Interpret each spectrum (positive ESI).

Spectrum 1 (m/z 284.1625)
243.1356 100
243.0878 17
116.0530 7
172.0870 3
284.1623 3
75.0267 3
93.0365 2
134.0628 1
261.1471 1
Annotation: Ranked ion formulas (unconfirmed): C11H27NO5P+, score 0.27. Eluted at 5.2 min.

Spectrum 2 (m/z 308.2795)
89.0603 100
151.0966 90 C6H15O4+
133.0861 27
291.2534 24 C16H35O4+ (loss of NH3)
85.1018 22 C6H13+
308.2784 10 precursor
107.0708 5 C4H11O3+
229.2177 5 C14H29O2+ (loss of C2H9NO2)
285.0288 2
193.9016 2
98.9847 2
300.1476 2
Annotation: Tentatively 2-[2-(2-decoxyethoxy)ethoxy]ethanol, CCCCCCCCCCOCCOCCOCCO or a related isomer (C16H34O4, [M+NH4]+). Likely class: Organooxygen compounds. Eluted at 5.2 min.
Ranked candidates for C16H34O4 [M+NH4]+: 2-[2-(2-decoxyethoxy)ethoxy]ethanol, CCCCCCCCCCOCCOCCOCCO 56%; 2-[2-[2-(8-methylnonoxy)ethoxy]ethoxy]ethanol, CC(C)CCCCCCCOCCOCCOCCO 11%; other 33%

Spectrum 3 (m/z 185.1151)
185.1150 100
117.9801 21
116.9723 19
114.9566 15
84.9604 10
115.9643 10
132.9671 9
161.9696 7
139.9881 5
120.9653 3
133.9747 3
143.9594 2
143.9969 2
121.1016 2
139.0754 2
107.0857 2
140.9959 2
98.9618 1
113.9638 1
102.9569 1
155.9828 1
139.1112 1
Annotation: Likely inorganic or metal-containing ion. Eluted at 5.2 min.

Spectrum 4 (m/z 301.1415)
301.1410 100 precursor
255.2114 11
149.0962 10 C10H13O+
133.1016 8 C10H13+
89.0604 8
173.1327 8 C13H17+
283.1674 5
93.0707 5 C7H9+
95.0860 4 C7H11+
153.0908 4 C9H13O2+
123.0805 4 C8H11O+
289.1263 4
111.0807 4 C7H11O+
78.9509 4
Annotation: Ion formula probably C16H22NaO4+. This spectrum alone may not be enough to confirm it. Eluted at 5.4 min.
Ranked candidates for C16H22O4 [M+Na]+: Dibutyl phthalate, CCCCOC(=O)c1ccccc1C(=O)OCCCC 7%; Dibutyl terephthalate, CCCCOC(=O)c1ccc(C(=O)OCCCC)cc1 6%; Diisobutyl phthalate, CC(C)COC(=O)c1ccccc1C(=O)OCC(C)C 3%; butyl 3-(4-hydroxyphenyl)-2-propoxyprop-2-enoate, CCCCOC(=O)C(=Cc1ccc(O)cc1)OCCC 3%; other 81%

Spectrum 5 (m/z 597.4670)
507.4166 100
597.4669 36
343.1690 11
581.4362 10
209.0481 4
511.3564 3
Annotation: Ranked ion formulas (unconfirmed): C34H65N2O4S+, score 0.10. Eluted at 5.5 min.

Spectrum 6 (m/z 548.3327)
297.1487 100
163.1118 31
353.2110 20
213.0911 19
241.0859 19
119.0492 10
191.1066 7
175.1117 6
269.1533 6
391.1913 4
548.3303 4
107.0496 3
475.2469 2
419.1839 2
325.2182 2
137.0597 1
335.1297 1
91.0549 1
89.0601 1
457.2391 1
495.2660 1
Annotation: Ranked ion formulas (unconfirmed): C29H46N3O7+, score 0.26. Eluted at 5.7 min.

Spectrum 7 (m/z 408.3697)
195.1228 100 C8H19O5+
89.0603 98
133.0860 51
85.1018 16 C6H13+
391.3416 12 C22H47O5+ (loss of NH3)
177.1120 10
107.0708 9 C4H11O3+
151.0965 8 C6H15O4+
149.0235 5
131.1069 4
257.2497 3
117.0911 3
282.1760 3
87.0445 2
99.1169 2
130.0864 2
199.2064 2
97.1016 2
113.0971 2
247.8375 2
106.9555 2
Annotation: Tentatively 2-[2-[2-(2-tetradecoxyethoxy)ethoxy]ethoxy]ethanol, CCCCCCCCCCCCCCOCCOCCOCCOCCO or a related isomer (C22H46O5, [M+NH4]+). Eluted at 5.7 min.
Ranked candidates for C22H46O5 [M+NH4]+: 2-[2-[2-(2-tetradecoxyethoxy)ethoxy]ethoxy]ethanol, CCCCCCCCCCCCCCOCCOCCOCCOCCO 63%; other 37%

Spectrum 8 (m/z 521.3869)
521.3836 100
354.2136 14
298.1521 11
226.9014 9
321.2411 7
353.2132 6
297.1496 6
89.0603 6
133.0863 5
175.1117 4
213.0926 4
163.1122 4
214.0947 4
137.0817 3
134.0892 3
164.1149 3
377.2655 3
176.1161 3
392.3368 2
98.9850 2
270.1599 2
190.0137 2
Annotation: Unassigned. Eluted at 5.8 min.

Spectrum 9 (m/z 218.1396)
218.1402 100 precursor
177.1136 36
136.0870 32 C7H10N3+ (loss of C4H6N2)
201.1142 21 C11H13N4+ (loss of NH3)
175.0978 20 C9H11N4+ (loss of C2H5N)
177.0781 19
122.0719 17 C6H8N3+ (loss of C5H8N2)
109.0764 16 C6H9N2+
176.0920 16
134.0713 16 C7H8N3+ (loss of C4H8N2)
150.1028 14 C8H12N3+ (loss of C3H4N2)
180.0771 13
174.1025 13 C10H12N3+ (loss of CH4N2)
191.1291 12 C10H15N4+ (loss of HCN)
160.0863 12 C9H10N3+ (loss of C2H6N2)
95.0611 11 C5H7N2+
176.1172 11
135.0913 11 C8H11N2+ (loss of C3H5N3)
178.1215 10 C9H14N4+•
110.0719 10 C5H8N3+
97.0765 10 C5H9N2+
163.0975 10 C8H11N4+ (loss of C3H5N)
Annotation: Ion formula probably C11H16N5+. This spectrum alone may not be enough to confirm it. Eluted at 5.9 min.

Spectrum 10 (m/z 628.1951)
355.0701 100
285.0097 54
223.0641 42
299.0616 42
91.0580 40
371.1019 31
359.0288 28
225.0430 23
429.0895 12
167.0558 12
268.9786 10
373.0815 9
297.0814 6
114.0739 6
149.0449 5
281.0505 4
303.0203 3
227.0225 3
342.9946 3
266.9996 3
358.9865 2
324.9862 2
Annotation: Likely siloxane background ion. Eluted at 5.9 min.

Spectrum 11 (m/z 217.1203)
217.1206 100 precursor
194.0178 98
175.0981 74 C9H11N4+ (loss of CH2N2)
176.0933 73 C8H10N5+ (loss of C2H3N)
134.0715 47 C7H8N3+ (loss of C3H5N3)
135.0667 46 C6H7N4+ (loss of C4H6N2)
149.0820 39 C7H9N4+ (loss of C3H4N2)
177.1007 36 C8H11N5+•
176.1058 28 C9H12N4+•
110.0716 21 C5H8N3+
136.0744 19 C6H8N4+•
111.0795 18
137.0826 18 C6H9N4+ (loss of C4H4N2)
200.0928 17 C10H10N5+ (loss of NH3)
190.1089 14 C9H12N5+ (loss of HCN)
135.0787 14 C7H9N3+•
107.0610 13 C6H7N2+
161.0818 13 C8H9N4+ (loss of C2H4N2)
174.1028 12
95.0610 11 C5H7N2+
108.0560 11 C5H6N3+
159.0667 11 C8H7N4+ (loss of C2H6N2)
Annotation: Ion formula probably C10H13N6+. Eluted at 5.9 min.

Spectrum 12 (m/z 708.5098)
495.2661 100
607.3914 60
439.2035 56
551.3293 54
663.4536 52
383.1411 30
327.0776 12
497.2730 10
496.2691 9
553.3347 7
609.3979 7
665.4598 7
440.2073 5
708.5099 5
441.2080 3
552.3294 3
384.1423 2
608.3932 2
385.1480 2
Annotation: Mass differences fit C2H7N to 663.4536. Ranked ion formulas (unconfirmed): C46H66N3O3+, score 0.20. Eluted at 5.9 min.

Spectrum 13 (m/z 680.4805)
495.2660 100 C30H40O4P+
439.2035 55 C26H32O4P+
607.3914 52 C38H56O4P+ (loss of C4H11N)
551.3287 51 C34H48O4P+
663.4540 33 C42H64O4P+ (loss of NH3)
383.1407 30 C22H24O4P+
327.0779 12 C18H16O4P+
Annotation: [M+NH4]+ of C42H63O4P, probably Tris(2,4-di-tert-butylphenyl)phosphate, CC(C)(C)c1ccc(OP(=O)(Oc2ccc(C(C)(C)C)cc2C(C)(C)C)Oc2ccc(C(C)(C)C)cc2C(C)(C)C)c(C(C)(C)C)c1. Likely class: Organic phosphoric acids and derivatives. Eluted at 5.9 min.
Ranked candidates for C42H63O4P [M+NH4]+: Tris(2,4-di-tert-butylphenyl)phosphate, CC(C)(C)c1ccc(OP(=O)(Oc2ccc(C(C)(C)C)cc2C(C)(C)C)Oc2ccc(C(C)(C)C)cc2C(C)(C)C)c(C(C)(C)C)c1 84%; other 16%

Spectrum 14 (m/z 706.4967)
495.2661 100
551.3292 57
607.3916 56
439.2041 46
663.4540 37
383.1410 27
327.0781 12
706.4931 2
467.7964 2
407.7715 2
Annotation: Ranked ion formulas (unconfirmed): C44H69NO4P+, score 0.16. Eluted at 6.0 min.

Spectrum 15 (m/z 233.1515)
233.1514 100 precursor
151.0979 45 C7H11N4+ (loss of C4H6N2)
192.1244 41 C9H14N5+ (loss of C2H3N)
216.1247 38 C11H14N5+ (loss of NH3)
175.0981 36 C9H11N4+ (loss of C2H6N2)
112.0873 34 C5H10N3+
150.1026 33 C8H12N3+ (loss of C3H5N3)
110.0718 33 C5H8N3+
190.1091 32 C9H12N5+ (loss of C2H5N)
149.0822 28 C7H9N4+ (loss of C4H8N2)
124.0872 25 C6H10N3+
109.0765 23 C6H9N2+
122.0715 22 C6H8N3+
136.0869 22 C7H10N3+ (loss of C4H7N3)
191.1311 18
97.0763 16 C5H9N2+
165.1137 15 C8H13N4+ (loss of C3H4N2)
137.0822 15 C6H9N4+ (loss of C5H8N2)
163.0972 15 C8H11N4+ (loss of C3H6N2)
134.0711 13 C7H8N3+ (loss of C4H9N3)
111.0920 13 C6H11N2+
148.0871 13 C8H10N3+ (loss of C3H7N3)
Annotation: Ion formula probably C11H17N6+. Another ion of the same compound would help confirm this. Eluted at 6.0 min.

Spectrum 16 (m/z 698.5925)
617.5145 100 C39H69O5+ (loss of C2H11NO2)
599.5033 91 C39H67O4+ (loss of C2H13NO3)
337.2740 90 C21H37O3+
95.0863 33 C7H11+
81.0704 27 C6H9+
339.2887 21
261.2218 17 C18H29O+
79.0550 15 C6H7+
121.1017 14 C9H13+
133.1012 12 C10H13+
335.2586 12 C21H35O3+
109.1015 12 C8H13+
83.0861 10 C6H11+
123.1170 9 C9H15+
97.1017 9 C7H13+
93.0709 9 C7H9+
149.1321 9 C11H17+
107.0857 9 C8H11+
243.2102 8
263.2367 7 C18H31O+
471.8896 7
205.0388 7
Annotation: Ion formula probably C41H80NO7+. Eluted at 6.0 min.

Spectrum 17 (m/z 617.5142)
617.5160 100 precursor
229.0016 46
81.0704 28 C6H9+
95.0861 28 C7H11+
599.5063 25 C39H67O4+ (loss of H2O)
121.1012 18 C9H13+
93.0704 17 C7H9+
109.1020 17 C8H13+
83.0863 14 C6H11+
213.0066 12
107.0859 11 C8H11+
97.1016 11 C7H13+
145.1014 11 C11H13+
247.0128 10
339.2893 9 C21H39O3+
135.1171 9 C10H15+
337.2742 9 C21H37O3+
123.1170 9 C9H15+
131.0859 9 C10H11+
149.1331 9 C11H17+
197.0117 8
175.1482 8 C13H19+
Annotation: Ion formula probably C39H69O5+. Eluted at 6.0 min.

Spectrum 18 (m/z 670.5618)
337.2739 100 C21H37O3+
599.5041 76 C39H67O4+ (loss of H9NO3)
617.5147 75 C39H69O5+ (loss of 2 H2O + NH3)
508.4189 49
95.0862 46 C7H11+
81.0707 43 C6H9+
340.2293 29
109.1015 23 C8H13+
339.2283 22
121.1018 22 C9H13+
83.0862 21 C6H11+
93.0705 20 C7H9+
107.0860 17 C8H11+
97.1017 16 C7H13+
339.2900 16 C21H39O3+
123.1171 16 C9H15+
79.0549 14 C6H7+
133.1017 14 C10H13+
135.1169 14 C10H15+
245.2259 13 C18H29+
263.2379 12 C18H31O+
105.0705 12 C8H9+
Annotation: Likely formula C39H72O7 ([M+NH4]+, ion C39H76NO7+). Eluted at 6.0 min.

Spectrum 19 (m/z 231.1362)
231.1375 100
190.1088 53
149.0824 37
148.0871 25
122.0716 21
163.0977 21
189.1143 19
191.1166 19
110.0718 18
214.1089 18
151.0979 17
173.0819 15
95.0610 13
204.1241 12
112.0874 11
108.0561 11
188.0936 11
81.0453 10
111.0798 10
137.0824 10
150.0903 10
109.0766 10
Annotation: Mass differences fit NH3 to 214.1089. Eluted at 6.1 min.

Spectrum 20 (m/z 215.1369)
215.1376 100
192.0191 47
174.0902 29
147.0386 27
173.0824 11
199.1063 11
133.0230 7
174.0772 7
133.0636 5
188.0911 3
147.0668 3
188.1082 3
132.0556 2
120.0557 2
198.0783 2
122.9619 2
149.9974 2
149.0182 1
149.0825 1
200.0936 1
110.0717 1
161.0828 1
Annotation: Unassigned. Eluted at 6.1 min.

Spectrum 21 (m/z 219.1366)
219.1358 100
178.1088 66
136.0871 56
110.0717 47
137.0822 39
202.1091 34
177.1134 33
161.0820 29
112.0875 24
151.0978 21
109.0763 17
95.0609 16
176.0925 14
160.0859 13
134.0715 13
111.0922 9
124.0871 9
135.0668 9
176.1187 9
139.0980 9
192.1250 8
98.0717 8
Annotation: Possibly a dimer of the ion at 110.0717. Mass differences fit HCN to 192.1250. Eluted at 6.1 min.

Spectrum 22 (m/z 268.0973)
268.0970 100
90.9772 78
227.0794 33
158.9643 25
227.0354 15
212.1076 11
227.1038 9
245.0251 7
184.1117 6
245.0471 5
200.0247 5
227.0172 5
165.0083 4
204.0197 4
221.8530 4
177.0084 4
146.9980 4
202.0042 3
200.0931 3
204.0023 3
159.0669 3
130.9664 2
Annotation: Ion formula probably C16H14NO3+. A better scan would help confirm this. Some main peaks are unassigned, so the spectrum may be mixed. Eluted at 6.1 min.

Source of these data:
Instrument: Q Exactive
Study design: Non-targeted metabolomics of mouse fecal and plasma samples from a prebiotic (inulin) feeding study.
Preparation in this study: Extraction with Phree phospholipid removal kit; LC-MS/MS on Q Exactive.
Run type: pooled QC
Dataset: Plasma and Fecal Samples
Repository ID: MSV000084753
